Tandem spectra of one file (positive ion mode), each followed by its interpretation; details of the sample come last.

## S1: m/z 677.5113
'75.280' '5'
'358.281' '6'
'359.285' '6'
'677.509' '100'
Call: The ion is C42H70NaO5+. This ion alone may not settle the call. CE 28.

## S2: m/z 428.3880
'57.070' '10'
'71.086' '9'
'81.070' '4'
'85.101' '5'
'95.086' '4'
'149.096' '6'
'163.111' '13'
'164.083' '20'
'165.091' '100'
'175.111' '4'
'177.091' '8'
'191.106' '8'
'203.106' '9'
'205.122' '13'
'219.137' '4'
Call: The ion is C29H50NO+. This ion alone may not settle the call. Much of the strong signal is not assigned to this ion. CE 28.

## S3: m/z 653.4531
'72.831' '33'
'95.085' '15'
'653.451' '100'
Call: The ion is C39H66KO5+. This ion alone may not settle the call. CE 28.

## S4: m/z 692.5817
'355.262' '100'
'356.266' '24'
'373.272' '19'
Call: Best ion formula, uncertain: C42H78NO6+. This ion alone may not settle the call. CE 28.
Fragment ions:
  355.262: C24H35O2+

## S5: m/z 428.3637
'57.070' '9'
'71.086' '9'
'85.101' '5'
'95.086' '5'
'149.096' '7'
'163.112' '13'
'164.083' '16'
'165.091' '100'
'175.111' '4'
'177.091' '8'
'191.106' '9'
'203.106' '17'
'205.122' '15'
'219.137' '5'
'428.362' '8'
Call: Small ions: 163.112 C11H15O+, 149.096 C10H13O+, 85.101 C6H13+, 71.086 C5H11+, 57.070 C4H9+. CE 28.

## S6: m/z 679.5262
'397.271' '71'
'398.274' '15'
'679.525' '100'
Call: C42H72NaO5+; most likely C42H72O5 as [M+Na]+. No structure assigned. This ion alone may not settle the call. CE 28.
Fragment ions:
  679.525: C42H72NaO5+ (precursor)
  397.271: C24H38NaO3+

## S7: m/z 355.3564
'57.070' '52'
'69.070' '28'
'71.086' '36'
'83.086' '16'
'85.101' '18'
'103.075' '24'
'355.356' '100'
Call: A weak lead: FA 23:0, C23H46O2, [M+H]+. CE 28.
Fragment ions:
  355.356: C23H47O2+ (precursor)
  103.075: C5H11O2+
  85.101: C6H13+
  83.086: C6H11+
  71.086: C5H11+
  69.070: C5H9+
  57.070: C4H9+

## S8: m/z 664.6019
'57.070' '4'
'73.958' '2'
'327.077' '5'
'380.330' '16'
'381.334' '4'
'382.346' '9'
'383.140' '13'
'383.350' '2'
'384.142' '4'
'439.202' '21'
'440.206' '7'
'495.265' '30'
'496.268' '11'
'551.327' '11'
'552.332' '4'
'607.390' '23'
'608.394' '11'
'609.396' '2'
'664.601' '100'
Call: Best ion formula, uncertain: C45H78NO2+. The call may need more than this one scan. CE 28.

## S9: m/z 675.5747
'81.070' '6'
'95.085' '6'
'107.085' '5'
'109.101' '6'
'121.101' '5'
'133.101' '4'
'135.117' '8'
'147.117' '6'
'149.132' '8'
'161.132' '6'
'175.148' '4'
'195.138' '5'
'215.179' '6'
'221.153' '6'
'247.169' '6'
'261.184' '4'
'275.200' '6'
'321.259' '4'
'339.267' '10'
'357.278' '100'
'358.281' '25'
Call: C42H76NO5+; most likely C42H72O5 as [M+NH4]+. No structure assigned. The selected precursor is its M+1 isotope peak. CE 28.

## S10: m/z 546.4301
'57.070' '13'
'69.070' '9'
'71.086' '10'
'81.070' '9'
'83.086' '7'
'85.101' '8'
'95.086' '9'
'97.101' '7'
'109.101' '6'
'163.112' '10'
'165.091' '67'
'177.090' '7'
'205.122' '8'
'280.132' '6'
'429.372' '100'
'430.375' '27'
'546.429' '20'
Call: Best ion formula, uncertain: C37H56NO2+. CE 28.
Fragment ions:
  546.429: C37H56NO2+ (precursor)
  429.372: C29H49O2+
  280.132: C18H18NO2+
  205.122: C13H17O2+
  177.090: C11H13O2+
  165.091: C10H13O2+
  163.112: C11H15O+
  109.101: C8H13+
  97.101: C7H13+
  95.086: C7H11+
  85.101: C6H13+
  83.086: C6H11+
  81.070: C6H9+
  71.086: C5H11+
  69.070: C5H9+
  57.070: C4H9+

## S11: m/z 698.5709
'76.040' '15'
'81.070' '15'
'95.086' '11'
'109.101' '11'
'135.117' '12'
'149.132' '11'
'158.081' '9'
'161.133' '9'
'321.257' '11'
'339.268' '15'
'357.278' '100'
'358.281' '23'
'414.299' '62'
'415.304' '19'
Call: Formula candidates: C44H76NO5+, score 0.86. Assuming C44H76NO5+: fragment formulas: 414.299 C26H40NO3+, 357.278 C24H37O2+, 339.268 C24H35O+, 321.257 C24H33+, 161.133 C12H17+, 158.081 C7H12NO3+, 149.132 C11H17+, 135.117 C10H15+, 109.101 C8H13+, 95.086 C7H11+, 81.070 C6H9+. CE 28.

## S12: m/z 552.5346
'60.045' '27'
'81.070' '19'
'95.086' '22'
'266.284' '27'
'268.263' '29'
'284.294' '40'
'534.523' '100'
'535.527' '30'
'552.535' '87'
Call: A weak lead: Cer 35:1;O2, C35H69NO3, [M+H]+. CE 28.
Fragment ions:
  552.535: C35H70NO3+ (precursor)
  534.523: C35H68NO2+
  268.263: C17H34NO+
  266.284: C18H36N+
  95.086: C7H11+
  81.070: C6H9+
  60.045: C2H6NO+

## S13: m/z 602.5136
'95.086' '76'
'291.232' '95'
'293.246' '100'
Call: Best ion formula, uncertain: C38H68NO4+. CE 28.
Fragment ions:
  293.246: C19H33O2+
  291.232: C19H31O2+
  95.086: C7H11+

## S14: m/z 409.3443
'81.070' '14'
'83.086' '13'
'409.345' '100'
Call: C27H46NaO+; most likely C27H46O as [M+Na]+. No structure assigned. This ion alone may not settle the call. CE 28.
Fragment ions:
  409.345: C27H46NaO+ (precursor)
  83.086: C6H11+
  81.070: C6H9+

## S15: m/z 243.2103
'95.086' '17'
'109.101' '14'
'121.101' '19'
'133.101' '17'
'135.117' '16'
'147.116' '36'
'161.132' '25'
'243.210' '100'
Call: Best ion formula, uncertain: C18H27+. The call may need more than this one scan. CE 28.
Fragment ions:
  243.210: C18H27+ (precursor)
  161.132: C12H17+
  147.116: C11H15+
  135.117: C10H15+
  133.101: C10H13+
  121.101: C9H13+
  109.101: C8H13+
  95.086: C7H11+

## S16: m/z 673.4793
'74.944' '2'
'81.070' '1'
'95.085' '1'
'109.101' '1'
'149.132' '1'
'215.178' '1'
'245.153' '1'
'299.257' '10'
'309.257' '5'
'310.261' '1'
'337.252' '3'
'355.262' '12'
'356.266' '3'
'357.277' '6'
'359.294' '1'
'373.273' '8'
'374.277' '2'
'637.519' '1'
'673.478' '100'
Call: Small ions: 149.132 C11H17+, 109.101 C8H13+, 95.085 C7H11+, 81.070 C6H9+. CE 28.
